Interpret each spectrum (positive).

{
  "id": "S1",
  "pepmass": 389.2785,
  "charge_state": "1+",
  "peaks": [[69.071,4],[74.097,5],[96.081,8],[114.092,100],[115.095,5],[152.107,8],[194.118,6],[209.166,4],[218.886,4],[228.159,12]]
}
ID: Small ions: 152.107 C9H14NO+, 114.092 C6H12NO+, 96.081 C6H10N+, 74.097 C4H12N+. RT = 5.6 min

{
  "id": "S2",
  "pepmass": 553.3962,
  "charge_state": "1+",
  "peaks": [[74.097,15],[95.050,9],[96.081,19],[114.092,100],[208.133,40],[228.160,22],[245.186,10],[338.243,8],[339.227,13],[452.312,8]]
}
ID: Small ions: 114.092 C6H12NO+, 96.081 C6H10N+, 95.050 C6H7O+, 74.097 C4H12N+. RT = 5.6 min

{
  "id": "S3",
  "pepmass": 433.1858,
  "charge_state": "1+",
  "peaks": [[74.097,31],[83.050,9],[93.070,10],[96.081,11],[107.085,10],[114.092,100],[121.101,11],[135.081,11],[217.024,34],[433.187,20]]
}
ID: Ion formula probably C23H29O8+. This scan alone may not settle the call. Much of the strong signal is not assigned to this ion. RT = 5.7 min

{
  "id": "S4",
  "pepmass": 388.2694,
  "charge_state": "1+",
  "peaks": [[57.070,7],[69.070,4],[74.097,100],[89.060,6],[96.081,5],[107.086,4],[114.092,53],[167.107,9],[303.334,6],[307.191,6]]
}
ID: Ion formula probably C20H38NO6+. RT = 5.7 min.
Peaks: m/z 307.191 C18H27O4+ loss of C2H11NO2; m/z 167.107 C10H15O2+; m/z 114.092 C6H12NO+; m/z 107.086 C8H11+; m/z 96.081 C6H10N+; m/z 89.060 C4H9O2+; m/z 74.097 C4H12N+; m/z 69.070 C5H9+; m/z 57.070 C4H9+

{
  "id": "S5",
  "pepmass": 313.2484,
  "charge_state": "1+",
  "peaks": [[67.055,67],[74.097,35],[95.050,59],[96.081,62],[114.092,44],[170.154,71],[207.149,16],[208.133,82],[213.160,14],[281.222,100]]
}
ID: Ion C17H33N2O3+, likely [M+H]+ of C17H32N2O3; structure open. RT = 5.7 min.
Peaks: m/z 281.222 C16H29N2O2+ loss of CH4O; m/z 213.160 C11H21N2O2+ loss of C6H12O; m/z 170.154 C10H20NO+ loss of C7H13NO2; m/z 114.092 C6H12NO+ loss of C11H21NO2; m/z 96.081 C6H10N+; m/z 95.050 C6H7O+; m/z 74.097 C4H12N+; m/z 67.055 C5H7+

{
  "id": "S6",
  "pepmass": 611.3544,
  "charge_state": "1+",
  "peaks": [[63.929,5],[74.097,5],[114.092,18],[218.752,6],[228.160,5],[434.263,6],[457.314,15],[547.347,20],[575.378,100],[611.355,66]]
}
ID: Losses from the precursor: HCl to 575.378. Small ions: 114.092 C6H12NO+. RT = 5.7 min

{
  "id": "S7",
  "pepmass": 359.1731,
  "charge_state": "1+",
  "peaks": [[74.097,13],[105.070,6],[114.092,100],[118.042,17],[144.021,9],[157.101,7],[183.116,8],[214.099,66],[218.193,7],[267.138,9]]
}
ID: Small ions: 114.092 C6H12NO+, 105.070 C8H9+, 74.097 C4H12N+. RT = 5.7 min

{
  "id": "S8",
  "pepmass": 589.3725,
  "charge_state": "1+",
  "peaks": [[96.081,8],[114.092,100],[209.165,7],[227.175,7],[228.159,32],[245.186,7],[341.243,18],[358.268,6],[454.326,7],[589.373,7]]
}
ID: Ion formula probably C29H54ClN4O6+. RT = 5.7 min.
Candidates for C29H53ClN4O6 [M+H]+, with the chance of each: O=C(O)CCCCCNC(=O)CCCCCNC(=O)CCCCCNC(=O)CCCCCNC(=O)CCCCCl (in silico), p=0.15; not listed, p=0.85
Peaks: m/z 589.373 C29H54ClN4O6+ precursor; m/z 245.186 C12H25N2O3+; m/z 228.159 C12H22NO3+; m/z 209.165 C12H21N2O+; m/z 114.092 C6H12NO+; m/z 96.081 C6H10N+

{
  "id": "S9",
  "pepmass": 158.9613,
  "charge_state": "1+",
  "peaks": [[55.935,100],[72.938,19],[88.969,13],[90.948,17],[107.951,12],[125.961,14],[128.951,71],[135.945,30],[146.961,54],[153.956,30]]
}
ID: Likely inorganic or metal-containing ion. RT = 5.8 min

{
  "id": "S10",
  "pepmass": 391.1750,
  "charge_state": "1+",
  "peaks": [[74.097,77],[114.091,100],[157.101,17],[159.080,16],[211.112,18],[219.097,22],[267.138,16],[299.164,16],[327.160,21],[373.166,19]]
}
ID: Ion C21H27O7+, likely [M+H]+ of C21H26O7; structure open. RT = 5.8 min.
Peaks: m/z 373.166 C21H25O6+ loss of H2O; m/z 327.160 C20H23O4+ loss of CH2O2 + H2O; m/z 267.138 C18H19O2+ loss of C3H8O5; m/z 211.112 C15H15O+ loss of C6H12O6; m/z 159.080 C11H11O+; m/z 157.101 C12H13+

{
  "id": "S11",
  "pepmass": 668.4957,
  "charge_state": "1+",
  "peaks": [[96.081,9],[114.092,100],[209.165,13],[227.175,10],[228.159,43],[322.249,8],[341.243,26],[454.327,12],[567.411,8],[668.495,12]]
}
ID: Ion C35H66N5O7+, likely [M+H]+ of C35H65N5O7; structure open. RT = 5.8 min.
Candidates for C35H65N5O7 [M+H]+, with the chance of each: CCCCC(=O)NCCCCCC(=O)NCCCCCC(=O)NCCCCCC(=O)NCCCCCC(=O)NCCCCCC(=O)O (in silico), p=0.07; CC(C)CC(=O)NCCCCCC(=O)NCCCCCC(=O)NCCCCCC(=O)NCCCCCC(=O)NCCCCCC(=O)O (in silico), p=0.03; not listed, p=0.90
Peaks: m/z 668.495 C35H66N5O7+ precursor; m/z 341.243 C16H31N5O3+•; m/z 322.249 C18H32N3O2+; m/z 228.159 C12H22NO3+; m/z 227.175 C12H23N2O2+; m/z 209.165 C12H21N2O+; m/z 114.092 C6H12NO+; m/z 96.081 C6H10N+

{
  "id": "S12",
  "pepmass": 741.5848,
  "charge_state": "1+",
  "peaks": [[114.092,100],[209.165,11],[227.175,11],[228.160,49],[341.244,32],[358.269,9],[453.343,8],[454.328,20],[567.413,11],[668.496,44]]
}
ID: Small ions: 114.092 C6H12NO+. RT = 5.8 min

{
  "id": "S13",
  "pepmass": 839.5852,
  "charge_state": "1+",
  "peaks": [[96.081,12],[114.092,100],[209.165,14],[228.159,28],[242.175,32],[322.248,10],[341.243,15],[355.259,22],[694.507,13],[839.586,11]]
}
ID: Small ions: 114.092 C6H12NO+, 96.081 C6H10N+. RT = 5.8 min

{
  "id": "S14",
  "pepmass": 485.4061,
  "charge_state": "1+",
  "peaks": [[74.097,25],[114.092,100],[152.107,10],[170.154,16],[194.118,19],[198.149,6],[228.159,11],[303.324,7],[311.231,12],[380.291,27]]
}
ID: Ranked ion formulas (unconfirmed): C26H53N4O4+ (60% of fragment height). Small ions: 152.107 C9H14NO+, 114.092 C6H12NO+, 74.097 C4H12N+. RT = 5.8 min

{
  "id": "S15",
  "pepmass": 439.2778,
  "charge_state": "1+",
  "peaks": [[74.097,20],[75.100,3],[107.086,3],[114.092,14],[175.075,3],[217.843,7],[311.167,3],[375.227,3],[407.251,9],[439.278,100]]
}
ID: Small ions: 114.092 C6H12NO+, 107.086 C8H11+, 74.097 C4H12N+. RT = 5.8 min

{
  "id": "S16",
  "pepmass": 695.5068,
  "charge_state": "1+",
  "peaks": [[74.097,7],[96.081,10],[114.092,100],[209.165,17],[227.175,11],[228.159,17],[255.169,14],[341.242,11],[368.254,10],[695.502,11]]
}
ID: Small ions: 114.092 C6H12NO+, 96.081 C6H10N+. RT = 5.8 min

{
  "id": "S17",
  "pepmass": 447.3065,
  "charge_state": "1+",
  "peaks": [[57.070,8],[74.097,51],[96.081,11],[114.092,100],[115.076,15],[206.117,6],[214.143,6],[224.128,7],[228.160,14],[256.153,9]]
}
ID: Ion C22H43N2O7+, likely [M+NH4]+ of C22H39NO7; structure open. RT = 5.8 min.
Peaks: m/z 228.160 C12H22NO3+; m/z 224.128 C12H18NO3+; m/z 214.143 C11H20NO3+; m/z 115.076 C6H11O2+; m/z 114.092 C6H12NO+; m/z 96.081 C6H10N+; m/z 74.097 C4H12N+; m/z 57.070 C4H9+

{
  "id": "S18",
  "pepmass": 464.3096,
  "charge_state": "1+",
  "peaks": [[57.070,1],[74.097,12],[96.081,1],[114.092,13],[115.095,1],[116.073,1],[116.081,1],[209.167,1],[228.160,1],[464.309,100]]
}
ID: Ion C23H43N3NaO5+, likely [M+Na]+ of C23H43N3O5; structure open. Class: Fatty Acyls. This ion alone may not settle the call. RT = 5.8 min.
Peaks: m/z 464.309 C23H43N3NaO5+ precursor; m/z 228.160 C12H22NO3+; m/z 114.092 C6H12NO+; m/z 96.081 C6H10N+; m/z 74.097 C4H12N+; m/z 57.070 C4H9+

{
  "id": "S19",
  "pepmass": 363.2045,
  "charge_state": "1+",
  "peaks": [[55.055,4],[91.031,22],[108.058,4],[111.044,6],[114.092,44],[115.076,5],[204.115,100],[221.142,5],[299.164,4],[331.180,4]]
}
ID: Small ions: 115.076 C6H11O2+, 114.092 C6H12NO+, 111.044 C6H7O2+. RT = 5.8 min

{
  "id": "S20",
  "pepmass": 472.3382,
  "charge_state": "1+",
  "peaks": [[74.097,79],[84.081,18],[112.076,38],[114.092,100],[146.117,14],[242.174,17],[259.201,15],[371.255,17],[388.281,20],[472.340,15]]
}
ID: Ranked ion formulas (unconfirmed): C24H46N3O6+ (71% of fragment height). Small ions: 114.092 C6H12NO+, 112.076 C6H10NO+, 84.081 C5H10N+, 74.097 C4H12N+. RT = 5.8 min

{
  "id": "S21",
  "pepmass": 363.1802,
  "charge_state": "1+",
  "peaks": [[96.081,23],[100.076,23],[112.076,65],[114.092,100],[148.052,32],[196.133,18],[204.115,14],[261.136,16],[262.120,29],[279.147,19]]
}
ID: Small ions: 114.092 C6H12NO+, 112.076 C6H10NO+, 100.076 C5H10NO+, 96.081 C6H10N+. RT = 5.8 min

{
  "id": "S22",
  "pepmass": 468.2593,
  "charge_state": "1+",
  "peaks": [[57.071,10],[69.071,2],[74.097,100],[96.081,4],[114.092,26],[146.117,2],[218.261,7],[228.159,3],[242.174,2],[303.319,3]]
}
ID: Small ions: 114.092 C6H12NO+, 74.097 C4H12N+. RT = 5.9 min

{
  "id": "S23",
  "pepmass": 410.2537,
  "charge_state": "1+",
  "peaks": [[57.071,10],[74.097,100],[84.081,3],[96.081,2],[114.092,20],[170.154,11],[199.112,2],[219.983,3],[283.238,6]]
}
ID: Ion formula probably C22H36NO6+. RT = 5.9 min.
Candidates for C22H35NO6 [M+H]+, with the chance of each: CCCCNC(=O)C1OC2OC3(CCCCC3)OC2C2OC3(CCCCC3)OC12, p=0.25; not listed, p=0.75
Peaks: m/z 170.154 C10H20NO+; m/z 114.092 C6H12NO+; m/z 74.097 C4H12N+; m/z 57.071 C4H9+

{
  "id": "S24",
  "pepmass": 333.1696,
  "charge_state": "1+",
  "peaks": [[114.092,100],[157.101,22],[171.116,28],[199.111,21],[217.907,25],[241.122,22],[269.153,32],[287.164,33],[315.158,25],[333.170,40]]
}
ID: Ion C19H25O5+, likely [M+H]+ of C19H24O5; structure open. RT = 5.9 min.
Peaks: m/z 333.170 C19H25O5+ precursor; m/z 287.164 C18H23O3+ loss of CH2O2; m/z 171.116 C13H15+ loss of C6H10O5; m/z 157.101 C12H13+ loss of C7H12O5

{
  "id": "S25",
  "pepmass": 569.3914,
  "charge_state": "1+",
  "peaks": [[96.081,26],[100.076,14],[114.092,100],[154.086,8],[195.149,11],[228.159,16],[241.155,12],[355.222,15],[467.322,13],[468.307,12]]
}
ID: Small ions: 154.086 C8H12NO2+, 114.092 C6H12NO+, 100.076 C5H10NO+, 96.081 C6H10N+. RT = 5.9 min

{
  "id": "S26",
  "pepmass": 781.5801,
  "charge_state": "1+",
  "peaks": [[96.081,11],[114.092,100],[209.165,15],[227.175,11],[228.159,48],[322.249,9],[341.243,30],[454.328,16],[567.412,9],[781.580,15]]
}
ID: Small ions: 114.092 C6H12NO+, 96.081 C6H10N+. RT = 5.9 min

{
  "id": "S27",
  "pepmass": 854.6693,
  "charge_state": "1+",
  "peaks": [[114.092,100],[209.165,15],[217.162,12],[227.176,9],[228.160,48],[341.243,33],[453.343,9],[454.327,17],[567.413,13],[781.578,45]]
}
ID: Small ions: 114.092 C6H12NO+. RT = 5.9 min

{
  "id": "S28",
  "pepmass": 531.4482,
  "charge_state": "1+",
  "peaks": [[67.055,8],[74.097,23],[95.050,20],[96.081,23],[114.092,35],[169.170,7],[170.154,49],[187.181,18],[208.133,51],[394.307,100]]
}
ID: Small ions: 170.154 C10H20NO+, 114.092 C6H12NO+, 96.081 C6H10N+, 95.050 C6H7O+, 67.055 C5H7+. RT = 5.9 min

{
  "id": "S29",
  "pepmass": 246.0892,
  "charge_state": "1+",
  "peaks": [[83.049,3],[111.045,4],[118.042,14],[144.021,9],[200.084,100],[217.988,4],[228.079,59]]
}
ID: Ion formula probably C11H17ClNO3+. This ion alone may not settle the call. RT = 5.9 min.
Peaks: m/z 228.079 C11H15ClNO2+ loss of H2O; m/z 200.084 C10H15ClNO+ loss of CH2O2; m/z 144.021 C6H7ClNO+ loss of C5H10O2; m/z 118.042 C5H9ClN+ loss of C6H8O3

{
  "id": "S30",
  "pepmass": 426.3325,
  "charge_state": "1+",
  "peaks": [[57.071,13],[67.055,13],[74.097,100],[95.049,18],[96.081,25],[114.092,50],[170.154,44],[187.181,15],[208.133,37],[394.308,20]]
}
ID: Losses from the precursor: CH4O to 394.308. Small ions: 114.092 C6H12NO+, 96.081 C6H10N+, 95.049 C6H7O+, 74.097 C4H12N+. RT = 5.9 min

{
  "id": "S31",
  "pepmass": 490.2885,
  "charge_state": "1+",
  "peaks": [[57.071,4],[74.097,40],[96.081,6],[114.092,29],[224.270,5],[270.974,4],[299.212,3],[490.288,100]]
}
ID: Ion C24H41N3NaO6+, likely [M+Na]+ of C24H41N3O6; structure open. Class: Carboxylic acids and derivatives. This ion alone may not settle the call. RT = 5.9 min.
Peaks: m/z 490.288 C24H41N3NaO6+ precursor; m/z 114.092 C6H12NO+; m/z 96.081 C6H10N+; m/z 74.097 C4H12N+; m/z 57.071 C4H9+

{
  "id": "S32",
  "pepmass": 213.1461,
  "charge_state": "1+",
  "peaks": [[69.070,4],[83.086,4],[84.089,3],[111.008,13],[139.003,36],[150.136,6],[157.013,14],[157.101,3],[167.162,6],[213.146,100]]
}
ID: Ion formula C10H22NaO3+; adduct and structure open. This ion alone may not settle the call. RT = 6.0 min

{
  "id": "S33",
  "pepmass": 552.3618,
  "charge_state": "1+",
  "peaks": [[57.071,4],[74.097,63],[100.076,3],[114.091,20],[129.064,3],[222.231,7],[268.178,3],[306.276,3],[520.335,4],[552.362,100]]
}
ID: Small ions: 114.091 C6H12NO+, 100.076 C5H10NO+, 74.097 C4H12N+. RT = 6.0 min

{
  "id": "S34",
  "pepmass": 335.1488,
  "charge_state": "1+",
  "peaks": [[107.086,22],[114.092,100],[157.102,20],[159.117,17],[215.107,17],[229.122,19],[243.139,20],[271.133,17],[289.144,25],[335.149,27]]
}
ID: Ion formula C18H23O6+; adduct and structure open. RT = 6.0 min.
Peaks: m/z 335.149 C18H23O6+ precursor; m/z 289.144 C17H21O4+ loss of CH2O2; m/z 271.133 C17H19O3+ loss of CH2O2 + H2O; m/z 243.139 C16H19O2+ loss of C2H4O4; m/z 229.122 C15H17O2+ loss of C3H6O4; m/z 215.107 C14H15O2+ loss of C4H8O4; m/z 159.117 C12H15+ loss of C6H8O6; m/z 157.102 C12H13+ loss of C6H10O6; m/z 107.086 C8H11+

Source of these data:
Source given for the study: environmental samples
Instrument: Q Exactive HF
Study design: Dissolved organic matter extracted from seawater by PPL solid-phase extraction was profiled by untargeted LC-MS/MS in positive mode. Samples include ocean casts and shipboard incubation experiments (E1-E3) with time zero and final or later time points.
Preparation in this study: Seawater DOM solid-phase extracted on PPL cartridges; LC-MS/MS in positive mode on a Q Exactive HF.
Extract: PPL solid-phase extraction
Material: seawater dissolved organic matter
Method: LC-MS/MS positive mode, Q Exactive HF
Setting: incubation experiment E1
Project: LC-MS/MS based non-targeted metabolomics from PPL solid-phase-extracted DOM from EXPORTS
